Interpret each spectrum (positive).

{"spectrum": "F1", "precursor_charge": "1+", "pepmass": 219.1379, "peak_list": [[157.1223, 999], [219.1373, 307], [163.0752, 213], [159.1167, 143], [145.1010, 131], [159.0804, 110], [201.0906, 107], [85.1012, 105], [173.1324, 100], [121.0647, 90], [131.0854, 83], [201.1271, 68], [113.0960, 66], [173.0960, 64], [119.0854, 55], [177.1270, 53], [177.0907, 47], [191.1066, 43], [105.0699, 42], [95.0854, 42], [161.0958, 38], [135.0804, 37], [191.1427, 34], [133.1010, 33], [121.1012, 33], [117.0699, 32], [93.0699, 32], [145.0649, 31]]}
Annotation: The ion is C14H19O2+. RT 309 s.

{"spectrum": "F2", "precursor_charge": "1+", "pepmass": 351.2170, "peak_list": [[273.1485, 999, "C17H21O3+ loss of C3H10O2"], [315.1955, 918, "C20H27O3+ loss of 2 H2O"], [333.1689, 904], [333.2064, 881, "C20H29O4+ loss of H2O"], [287.2003, 843, "C19H27O2+ loss of CH2O2 + H2O"], [107.0854, 818, "C8H11+"], [283.1694, 795, "C19H23O2+ loss of CH8O3"], [133.1011, 784, "C10H13+"], [301.1797, 779, "C19H25O3+ loss of CH6O2"], [287.1640, 762, "C18H23O3+ loss of C2H8O2"], [351.2153, 748, "precursor"], [213.1271, 744], [255.1738, 730, "C18H23O+ loss of C2H8O4"], [119.0854, 722, "C9H11+"], [145.1010, 714, "C11H13+"], [159.1168, 714, "C12H15+ loss of C8H16O5"], [95.0854, 691, "C7H11+"], [255.1385, 683, "C17H19O2+ loss of C3H12O3"], [121.1010, 678, "C9H13+"], [227.1431, 662], [81.0700, 652, "C6H9+"], [157.1012, 622, "C12H13+ loss of C8H18O5"], [301.1438, 620], [185.1320, 614, "C14H17+ loss of C6H14O5"], [319.1538, 605], [245.1538, 600, "C16H21O2+ loss of C4H10O3"], [171.1167, 596, "C13H15+ loss of C7H16O5"], [109.0648, 571, "C7H9O+"]]}
Annotation: Likely formula C20H30O5 ([M+H]+, ion C20H31O5+). RT 310 s.

{"spectrum": "F3", "precursor_charge": "1+", "pepmass": 223.1147, "peak_list": [[163.0575, 999, "C10H11S+ loss of C3H8O"], [177.0732, 639, "C11H13S+ loss of C2H6O"], [223.1147, 577, "precursor"], [172.1245, 432, "C13H16+•"], [205.1043, 175, "C13H17S+ loss of H2O"], [151.0575, 170, "C9H11S+ loss of C4H8O"], [176.0652, 113, "C11H12S+•"], [149.0233, 110], [163.1115, 106, "C11H15O+ loss of C2H4S"], [157.1011, 101, "C12H13+ loss of CH6OS"], [182.1258, 90], [85.0285, 88], [107.0854, 81, "C8H11+ loss of C5H8OS"], [162.0498, 69], [191.1065, 69], [205.1224, 65], [121.1011, 62, "C9H13+ loss of C4H6OS"], [139.1116, 60, "C9H15O+ loss of C4H4S"], [149.0960, 58, "C10H13O+ loss of C3H6S"], [109.1012, 48, "C8H13+ loss of C5H6OS"], [145.1010, 47, "C11H13+ loss of C2H6OS"], [148.0340, 44], [119.0854, 43, "C9H11+ loss of C4H8OS"], [135.1166, 43, "C10H15+ loss of C3H4OS"], [181.1219, 39], [105.0698, 38], [177.1266, 38], [135.0802, 34]]}
Annotation: Likely formula C13H18OS ([M+H]+, ion C13H19OS+). RT 311 s.

{"spectrum": "F4", "precursor_charge": "1+", "pepmass": 379.2127, "peak_list": [[379.2115, 999, "precursor"], [107.0854, 809, "C8H11+"], [301.1435, 773, "C18H21O4+ loss of C3H10O2"], [361.2014, 730, "C21H29O5+ loss of H2O"], [133.1010, 680, "C10H13+"], [119.0857, 674, "C9H11+"], [157.1009, 672, "C12H13+"], [145.1010, 648, "C11H13+"], [171.1170, 635, "C13H15+"], [199.1120, 635, "C14H15O+ loss of C7H16O5"], [287.1645, 621, "C18H23O3+ loss of C3H8O3"], [93.0698, 614, "C7H9+"], [301.1795, 611, "C19H25O3+ loss of C2H6O3"], [131.0855, 589, "C10H11+"], [105.0699, 586, "C8H9+"], [81.0699, 586, "C6H9+"], [269.1538, 580, "C18H21O2+ loss of C3H10O4"], [209.1334, 577], [121.1012, 577, "C9H13+"], [241.1226, 572], [95.0855, 571, "C7H11+"], [283.1671, 563], [255.1379, 557], [343.1907, 556, "C21H27O4+ loss of 2 H2O"], [109.0647, 546, "C7H9O+"], [173.0959, 534, "C12H13O+"], [159.1167, 528, "C12H15+"], [273.1486, 517, "C17H21O3+ loss of C4H10O3"]]}
Annotation: Tentative composition C21H31O6+. Another ion of the same compound would help confirm this. RT 313 s.

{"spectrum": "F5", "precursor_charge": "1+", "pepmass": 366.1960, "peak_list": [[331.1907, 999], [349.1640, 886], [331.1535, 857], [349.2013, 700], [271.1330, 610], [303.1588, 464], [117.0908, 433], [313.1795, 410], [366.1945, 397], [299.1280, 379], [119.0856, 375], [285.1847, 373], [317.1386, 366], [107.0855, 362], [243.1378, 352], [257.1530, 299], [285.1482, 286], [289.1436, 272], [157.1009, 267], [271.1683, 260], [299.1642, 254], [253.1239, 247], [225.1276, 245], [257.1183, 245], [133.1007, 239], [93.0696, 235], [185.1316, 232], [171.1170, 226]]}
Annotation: Reads as calcium adduct ion (CaC18H32NO4+). RT 313 s.

{"spectrum": "F6", "precursor_charge": "1+", "pepmass": 181.1221, "peak_list": [[181.1221, 999, "precursor"], [135.1167, 263, "C10H15+ loss of CH2O2"], [163.1116, 227, "C11H15O+ loss of H2O"], [121.1011, 192, "C9H13+ loss of C2H4O2"], [107.0855, 183, "C8H11+ loss of C3H6O2"], [93.0698, 118, "C7H9+ loss of C4H8O2"], [125.0596, 104, "C7H9O2+ loss of C4H8"], [111.0439, 103, "C6H7O2+ loss of C5H10"], [95.0854, 84, "C7H11+ loss of C4H6O2"], [145.1011, 78, "C11H13+ loss of 2 H2O"], [121.0647, 64, "C8H9O+ loss of C3H8O"], [139.0753, 62, "C8H11O2+ loss of C3H6"], [135.0805, 54, "C9H11O+ loss of C2H6O"], [123.0804, 51, "C8H11O+ loss of C3H6O"], [81.0700, 45, "C6H9+ loss of C5H8O2"], [79.0543, 39, "C6H7+ loss of C5H10O2"], [146.0831, 38], [83.0492, 30, "C5H7O+ loss of C6H10O"], [97.0647, 28, "C6H9O+ loss of C5H8O"], [153.1270, 27, "C10H17O+ loss of CO"], [109.1011, 27, "C8H13+ loss of C3H4O2"], [105.0697, 26, "C8H9+ loss of C3H8O2"], [163.0753, 26], [149.0961, 25, "C10H13O+ loss of CH4O"], [137.0781, 24], [95.0491, 23, "C6H7O+ loss of C5H10O"], [91.0541, 22, "C7H7+ loss of C4H10O2"], [119.0854, 21, "C9H11+ loss of C2H6O2"]]}
Annotation: Likely Dihydroactinidiolide, CC1(C)CCCC2(C)OC(=O)C=C12 (C11H16O2, [M+H]+). RT 314 s.
Chance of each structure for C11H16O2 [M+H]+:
  0.81 Dihydroactinidiolide, CC1(C)CCCC2(C)OC(=O)C=C12
  0.19 not listed

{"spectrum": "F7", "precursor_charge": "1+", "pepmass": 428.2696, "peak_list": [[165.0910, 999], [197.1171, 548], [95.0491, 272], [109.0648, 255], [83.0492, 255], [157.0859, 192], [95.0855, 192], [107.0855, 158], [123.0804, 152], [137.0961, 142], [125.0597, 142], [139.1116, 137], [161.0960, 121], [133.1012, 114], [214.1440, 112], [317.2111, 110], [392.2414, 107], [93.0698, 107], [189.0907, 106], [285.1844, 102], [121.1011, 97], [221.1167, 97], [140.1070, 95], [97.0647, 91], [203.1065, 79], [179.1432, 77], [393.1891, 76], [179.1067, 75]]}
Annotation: Small ions: 157.0859 C8H13O3+, 140.1070 C8H14NO+, 137.0961 C9H13O+, 133.1012 C10H13+, 125.0597 C7H9O2+, 123.0804 C8H11O+, 121.1011 C9H13+, 109.0648 C7H9O+, 107.0855 C8H11+, 95.0855 C7H11+, 95.0491 C6H7O+, 93.0698 C7H9+, 83.0492 C5H7O+. Formula: undetermined. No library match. RT 317 s.

{"spectrum": "F8", "precursor_charge": "1+", "pepmass": 389.1949, "peak_list": [[389.1947, 999, "precursor"], [101.0420, 397], [127.0575, 157], [371.1834, 155, "C22H27O5+ loss of H2O"], [107.0855, 146, "C8H11+"], [93.0699, 143, "C7H9+"], [81.0701, 139, "C6H9+"], [145.1012, 134, "C11H13+"], [157.1013, 129, "C12H13+"], [109.0647, 127, "C7H9O+"], [87.0264, 125], [95.0854, 125, "C7H11+"], [159.1169, 122, "C12H15+"], [311.1640, 117, "C20H23O3+ loss of C2H6O3"], [169.1017, 116, "C13H13+"], [123.0805, 114, "C8H11O+"], [105.0700, 109, "C8H9+"], [91.0541, 108, "C7H7+"], [133.1013, 108, "C10H13+"], [119.0855, 107, "C9H11+"], [325.1800, 106, "C21H25O3+ loss of CH2O2 + H2O"], [357.1696, 105, "C21H25O5+ loss of CH4O"], [135.0806, 101, "C9H11O+"], [95.0491, 98, "C6H7O+"], [343.1904, 97, "C21H27O4+ loss of CH2O2"], [121.1012, 96, "C9H13+"], [131.0854, 96, "C10H11+"], [143.0854, 96, "C11H11+"]]}
Annotation: The ion is C22H29O6+. RT 318 s.

{"spectrum": "F9", "precursor_charge": "1+", "pepmass": 417.2294, "peak_list": [[226.2165, 999], [417.2270, 600, "precursor"], [133.1015, 402, "C10H13+"], [145.1015, 396, "C11H13+"], [107.0856, 371, "C8H11+"], [93.0699, 367, "C7H9+"], [173.0963, 358, "C12H13O+"], [399.2174, 357, "C24H31O5+ loss of H2O"], [183.1172, 357, "C14H15+"], [105.0698, 356, "C8H9+"], [95.0854, 343, "C7H11+"], [81.0701, 339, "C6H9+"], [119.0854, 333, "C9H11+"], [159.1172, 301, "C12H15+"], [157.1010, 290, "C12H13+"], [121.1012, 290, "C9H13+"], [123.0805, 283, "C8H11O+"], [95.0492, 281, "C6H7O+"], [109.0650, 278, "C7H9O+"], [171.1164, 274, "C13H15+"], [187.1118, 272, "C13H15O+"], [175.1122, 270, "C12H15O+"], [147.0804, 267, "C10H11O+"], [161.0962, 264, "C11H13O+"], [131.0856, 252, "C10H11+"], [109.1011, 250, "C8H13+"], [399.1714, 241], [185.1324, 234, "C14H17+"]]}
Annotation: The ion is C24H33O6+. RT 319 s.

{"spectrum": "F10", "precursor_charge": "1+", "pepmass": 323.1820, "peak_list": [[288.1677, 999], [323.1845, 730, "precursor"], [245.1535, 723, "C16H21O2+ loss of H7NaO3"], [305.1750, 718], [119.0855, 665, "C9H11+"], [161.0962, 624, "C11H13O+ loss of C5H15NaO4"], [107.0855, 599, "C8H11+"], [157.1011, 564, "C12H13+ loss of C4H15NaO5"], [133.1013, 551, "C10H13+ loss of C6H15NaO5"], [203.1064, 540, "C13H15O2+ loss of C3H13NaO3"], [259.1695, 531], [171.1168, 529, "C13H15+ loss of C3H13NaO5"], [145.1012, 522, "C11H13+ loss of C5H15NaO5"], [231.1376, 514, "C15H19O2+ loss of CH9NaO3"], [121.1011, 513, "C9H13+"], [93.0698, 493, "C7H9+"], [287.1641, 489], [159.1167, 467, "C12H15+ loss of C4H13NaO5"], [95.0854, 465, "C7H11+"], [231.1016, 458], [217.1228, 457, "C14H17O2+ loss of C2H11NaO3"], [109.1012, 455, "C8H13+"], [109.0646, 454, "C7H9O+"], [245.1171, 450], [291.1588, 435], [185.0961, 430, "C13H13O+ loss of C3H15NaO4"], [273.1489, 426], [185.1324, 403, "C14H17+ loss of C2H11NaO5"]]}
Annotation: Tentative composition C16H28NaO5+. Another ion of the same compound would help confirm this. RT 320 s.

{"spectrum": "F11", "precursor_charge": "1+", "pepmass": 206.1306, "peak_list": [[206.1309, 999, "precursor"], [135.1168, 422], [153.1274, 280], [97.0648, 211, "C6H9O+ loss of C4H12ClN"], [100.0757, 187, "C5H10NO+ loss of C5H11Cl"], [107.0855, 187, "C8H11+ loss of C2H10ClNO"], [111.1168, 180, "C8H15+ loss of C2H6ClNO"], [170.1539, 151, "C10H20NO+ loss of HCl"], [114.0914, 143, "C6H12NO+ loss of C4H9Cl"], [93.0699, 141, "C7H9+ loss of C3H12ClNO"], [95.0856, 132, "C7H11+ loss of C3H10ClNO"], [83.0856, 130, "C6H11+ loss of C4H10ClNO"], [81.0700, 110, "C6H9+ loss of C4H12ClNO"], [111.0804, 103, "C7H11O+ loss of C3H10ClN"], [86.0601, 93, "C4H8NO+ loss of C6H13Cl"], [109.1012, 83, "C8H13+ loss of C2H8ClNO"], [128.1433, 53, "C8H18N+ loss of C2H3ClO"], [79.0544, 49, "C6H7+ loss of C4H14ClNO"], [88.0758, 48, "C4H10NO+ loss of C6H11Cl"], [83.0493, 45, "C5H7O+ loss of C5H14ClN"], [128.1070, 33, "C7H14NO+ loss of C3H7Cl"], [86.0963, 18, "C5H12N+ loss of C5H9ClO"], [178.1217, 16], [125.1327, 14], [91.0542, 14], [152.1436, 13], [133.0648, 11], [85.1012, 11]]}
Annotation: Tentative composition C10H21ClNO+. RT 320 s.

{"spectrum": "F12", "precursor_charge": "1+", "pepmass": 291.1585, "peak_list": [[291.1581, 999, "precursor"], [273.1850, 382], [273.1488, 301, "C17H21O3+ loss of H2O"], [231.1380, 300, "C15H19O2+ loss of C2H4O2"], [171.1168, 265, "C13H15+ loss of C4H8O4"], [213.1275, 241, "C15H17O+ loss of C2H6O3"], [245.1539, 233, "C16H21O2+ loss of CH2O2"], [157.1012, 222, "C12H13+ loss of C5H10O4"], [217.1225, 191, "C14H17O2+ loss of C3H6O2"], [145.1012, 187, "C11H13+ loss of C6H10O4"], [185.1325, 185, "C14H17+ loss of C3H6O4"], [119.0855, 180, "C9H11+ loss of C8H12O4"], [199.1120, 171, "C14H15O+ loss of C3H8O3"], [107.0855, 168, "C8H11+ loss of C9H12O4"], [159.1168, 162, "C12H15+ loss of C5H8O4"], [189.1272, 162, "C13H17O+ loss of C4H6O3"], [161.0962, 160, "C11H13O+ loss of C6H10O3"], [173.1327, 158, "C13H17+ loss of C4H6O4"], [227.1434, 156, "C16H19O+ loss of CH2O2 + H2O"], [133.1014, 153, "C10H13+ loss of C7H10O4"], [175.1117, 149, "C12H15O+ loss of C5H8O3"], [121.1012, 140, "C9H13+ loss of C8H10O4"], [105.0699, 138, "C8H9+ loss of C9H14O4"], [93.0699, 130, "C7H9+ loss of C10H14O4"], [173.0962, 130, "C12H13O+ loss of C5H10O3"], [95.0854, 127, "C7H11+ loss of C10H12O4"], [143.0857, 127, "C11H11+ loss of C6H12O4"], [259.1321, 126, "C16H19O3+ loss of CH4O"]]}
Annotation: The ion is C17H23O4+. RT 323 s.

{"spectrum": "F13", "precursor_charge": "1+", "pepmass": 263.1247, "peak_list": [[263.1249, 999, "precursor"], [95.0855, 835, "C7H11+ loss of C6H9NaO4"], [81.0700, 600, "C6H9+ loss of C7H11NaO4"], [177.1638, 592], [121.1011, 550, "C9H13+ loss of C4H7NaO4"], [227.1463, 524], [107.0855, 431, "C8H11+ loss of C5H9NaO4"], [109.1012, 361, "C8H13+ loss of C5H7NaO4"], [245.1538, 330], [93.0699, 305, "C7H9+ loss of C6H11NaO4"], [135.1168, 280, "C10H15+ loss of C3H5NaO4"], [117.0368, 278], [137.1326, 255, "C10H17+ loss of C3H3NaO4"], [203.1066, 251, "C13H15O2+ loss of H5NaO2"], [77.0058, 240], [119.0855, 188, "C9H11+ loss of C4H9NaO4"], [157.1010, 187, "C12H13+ loss of CH7NaO4"], [203.1432, 182], [189.0908, 176, "C12H13O2+ loss of CH7NaO2"], [133.1011, 174, "C10H13+ loss of C3H7NaO4"], [217.1585, 163], [103.0213, 162], [79.0544, 154, "C6H7+ loss of C7H13NaO4"], [159.1169, 154, "C12H15+ loss of CH5NaO4"], [231.1016, 153], [161.0963, 146, "C11H13O+ loss of C2H7NaO3"], [123.1166, 145, "C9H15+ loss of C4H5NaO4"], [143.0621, 141]]}
Annotation: Tentative composition C13H20NaO4+. Another ion of the same compound would help confirm this. RT 324 s.

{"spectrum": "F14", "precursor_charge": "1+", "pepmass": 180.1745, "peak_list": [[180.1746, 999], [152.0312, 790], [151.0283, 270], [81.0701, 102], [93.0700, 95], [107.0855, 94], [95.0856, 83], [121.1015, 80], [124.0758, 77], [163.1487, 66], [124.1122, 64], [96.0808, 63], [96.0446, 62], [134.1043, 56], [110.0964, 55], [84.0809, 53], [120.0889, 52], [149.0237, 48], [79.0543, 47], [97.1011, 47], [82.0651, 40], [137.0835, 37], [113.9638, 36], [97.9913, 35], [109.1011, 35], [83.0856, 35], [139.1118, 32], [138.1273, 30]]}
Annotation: Tentative composition C12H22N+. May be an in-source fragment. RT 329 s.

{"spectrum": "F15", "precursor_charge": "1+", "pepmass": 311.1861, "peak_list": [[209.1172, 999, "C12H17O3+ loss of C5H10O2"], [237.1120, 736, "C13H17O4+ loss of C4H10O"], [255.1226, 144, "C13H19O5+ loss of C4H8"], [153.0547, 91, "C8H9O3+ loss of C9H18O2"], [293.1763, 82], [191.1067, 67, "C12H15O2+ loss of C5H12O3"], [91.0542, 65, "C7H7+"], [251.1642, 51, "C15H23O3+ loss of C2H4O2"], [111.0441, 49, "C6H7O2+"], [107.0855, 45, "C8H11+"], [311.1883, 43, "precursor"], [181.0498, 42, "C9H9O4+ loss of C8H18O"], [233.1533, 42, "C15H21O2+ loss of C2H6O3"], [133.1012, 41, "C10H13+ loss of C7H14O5"], [219.1012, 41], [149.0962, 40], [261.1493, 39], [121.1011, 38], [163.1119, 37], [109.1012, 37], [181.1226, 37], [145.1012, 37], [95.0855, 37], [81.0701, 37], [159.1169, 34], [173.1325, 34], [105.0700, 34], [109.0648, 32]]}
Annotation: Likely formula C17H26O5 ([M+H]+, ion C17H27O5+). RT 330 s.

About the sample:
Source given for the study: environmental samples
Instrument: Q Exactive
Extract: solid phase extraction (PPL), methanol
Method: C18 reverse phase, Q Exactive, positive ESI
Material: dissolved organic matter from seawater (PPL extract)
Title: Lab ETNP 2017 and 2018
Tags: DOM, marine metabolomes
